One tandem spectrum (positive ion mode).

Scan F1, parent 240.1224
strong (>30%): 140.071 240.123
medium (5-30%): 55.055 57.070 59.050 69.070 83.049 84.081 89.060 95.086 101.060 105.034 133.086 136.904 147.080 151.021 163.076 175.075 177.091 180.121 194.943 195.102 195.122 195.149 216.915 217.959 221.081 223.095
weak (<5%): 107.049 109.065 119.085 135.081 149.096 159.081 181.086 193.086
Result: Best ion formula, uncertain: C12H18NO4+. (p = 0.72). Retention 1.3 min.
Annotated peaks: 55.055 C4H7+; 57.070 C4H9+; 59.050 C3H7O+; 69.070 C5H9+; 83.049 C5H7O+; 84.081 C5H10N+; 89.060 C4H9O2+; 95.086 C7H11+; 101.060 C5H9O2+; 105.034 C7H5O+; 107.049 C7H7O+; 109.065 C7H9O+; 119.085 C9H11+; 135.081 C9H11O+; 140.071 C7H10NO2+; 147.080 C10H11O+ (C2H7NO3 lost); 149.096 C10H13O+ (C2H5NO3 lost); 159.081 C11H11O+ (CH7NO3 lost); 163.076 C10H11O2+ (C2H7NO2 lost); 175.075 C11H11O2+ (CH7NO2 lost); 177.091 C11H13O2+ (CH5NO2 lost); 181.086 C10H13O3+ (C2H5NO lost); 193.086 C11H13O3+ (CH5NO lost); 195.102 C11H15O3+ (CH3NO lost); 223.095 C12H15O4+ (NH3 lost); 240.123 C12H18NO4+ precursor

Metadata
Sample origin: Rattus norvegicus
MS platform: Q Exactive
Material: feces
Dataset: ONR RatStudy
